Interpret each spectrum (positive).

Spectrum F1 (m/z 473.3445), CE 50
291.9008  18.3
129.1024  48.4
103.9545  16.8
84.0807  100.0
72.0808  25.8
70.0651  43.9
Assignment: C22H45N6O5+; most likely C22H44N6O5 as [M+H]+. No structure assigned. Class: Polypeptides. A better scan would help confirm this. Confidence 0.93. The spectrum may be mixed. Observed at 926 s.
Annotated peaks: m/z 129.1024 C6H13N2O+ | m/z 84.0807 C5H10N+ | m/z 72.0808 C4H10N+ | m/z 70.0651 C4H8N+
Structure candidates for C22H44N6O5 [M+H]+, most likely first: 19% CC(C)C(NC(=O)C(N)CCCCN)C(=O)NC(C(=O)NC(CCCCN)C(=O)O)C(C)C (in silico) | 81% not listed

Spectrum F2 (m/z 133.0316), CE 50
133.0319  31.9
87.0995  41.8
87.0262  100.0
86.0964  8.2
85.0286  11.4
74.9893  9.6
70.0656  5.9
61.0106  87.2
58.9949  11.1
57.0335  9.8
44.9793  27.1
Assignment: C5H9O2S+; most likely C5H8O2S as [M+H]+. No structure assigned. Confidence 0.73. The spectrum may be mixed. Observed at 927 s.
Annotated peaks: m/z 133.0319 C5H9O2S+ precursor | m/z 87.0262 C4H7S+ loss of CH2O2 | m/z 85.0286 C4H5O2+ loss of CH4S | m/z 74.9893 C2H3OS+ loss of C3H6O | m/z 61.0106 C2H5S+ loss of C3H4O2 | m/z 58.9949 C2H3S+ loss of C3H6O2 | m/z 57.0335 C3H5O+ loss of C2H4OS | m/z 44.9793 CHS+ loss of C4H8O2
Structure candidates for C5H8O2S [M+H]+, most likely first: 19% 3-methylsulfanyloxolan-2-one, CSC1CCOC1=O | 81% not listed

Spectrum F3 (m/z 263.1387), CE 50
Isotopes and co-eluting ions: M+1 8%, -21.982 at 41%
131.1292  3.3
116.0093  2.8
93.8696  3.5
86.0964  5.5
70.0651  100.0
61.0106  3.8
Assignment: Tentative composition C14H19N2O3+. A better scan would help confirm this. Confidence 0.87. Observed at 927 s.
Annotated peaks: m/z 86.0964 C5H12N+ | m/z 70.0651 C4H8N+
Structure candidates for C14H18N2O3 [M+H]+, most likely first: 12% Prolylyphenylalanine, O=C(O)C(Cc1ccccc1)NC(=O)C1CCCN1 | 88% not listed

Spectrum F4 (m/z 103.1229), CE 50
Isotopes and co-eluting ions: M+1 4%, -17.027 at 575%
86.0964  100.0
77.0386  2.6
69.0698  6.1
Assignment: Likely Cadaverine, NCCCCCN (C5H14N2, [M+H]+). Class: Organonitrogen compounds. Confidence 0.86. Observed at 928 s.
Annotated peaks: m/z 86.0964 C5H12N+ loss of NH3
Structure candidates for C5H14N2 [M+H]+, most likely first: 86% Cadaverine, NCCCCCN | 14% not listed

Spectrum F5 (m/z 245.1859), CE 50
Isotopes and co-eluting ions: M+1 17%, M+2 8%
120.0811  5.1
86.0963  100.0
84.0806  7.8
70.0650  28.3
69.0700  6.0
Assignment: [M+H]+ of C12H24N2O3; a weak lead is H-Leu-Ile-OH, CCC(C)C(NC(=O)C(N)CC(C)C)C(=O)O or something close to it. Class: Carboxylic acids and derivatives. Confidence 0.57. Observed at 928 s.
Annotated peaks: m/z 120.0811 C8H10N+ | m/z 86.0963 C5H12N+ | m/z 84.0806 C5H10N+ | m/z 70.0650 C4H8N+ | m/z 69.0700 C5H9+

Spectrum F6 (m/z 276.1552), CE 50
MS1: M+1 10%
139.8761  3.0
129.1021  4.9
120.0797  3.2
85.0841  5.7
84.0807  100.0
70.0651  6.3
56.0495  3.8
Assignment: [M+H]+ of C11H21N3O5; a weak lead is lysylglutamic acid, NCCCCC(N)C(=O)NC(CCC(=O)O)C(=O)O or something close to it. Confidence 0.53. Observed at 928 s.
Annotated peaks: m/z 129.1021 C6H13N2O+ | m/z 84.0807 C5H10N+ | m/z 70.0651 C4H8N+
Structure candidates for C11H21N3O5 [M+H]+, most likely first: 53% lysylglutamic acid, NCCCCC(N)C(=O)NC(CCC(=O)O)C(=O)O | 3% gamma-Glutamyllysine, NCCCCC(NC(=O)CCC(N)C(=O)O)C(=O)O | 44% not listed

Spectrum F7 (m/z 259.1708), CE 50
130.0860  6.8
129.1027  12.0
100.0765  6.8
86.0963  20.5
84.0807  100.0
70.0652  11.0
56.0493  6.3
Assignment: Fragments with one fitting formula: 56.0493 C3H6N+. Observed at 928 s.

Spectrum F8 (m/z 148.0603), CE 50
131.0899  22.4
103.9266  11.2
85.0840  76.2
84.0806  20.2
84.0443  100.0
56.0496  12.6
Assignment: Composition C5H10NO4+; not identified further. Possibly formed in the source. The spectrum may be mixed. Observed at 928 s.

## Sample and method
Organism or sample type: Escherichia coli
Acquired on: Thermo Orbitrap Exploris 240
This injection: strain: clinical isolate; treatment: untreated growth control; material: culture supernatant; time: 2 h; timepoint: 2h; sample source: E coli bacteria medium supernatant
Data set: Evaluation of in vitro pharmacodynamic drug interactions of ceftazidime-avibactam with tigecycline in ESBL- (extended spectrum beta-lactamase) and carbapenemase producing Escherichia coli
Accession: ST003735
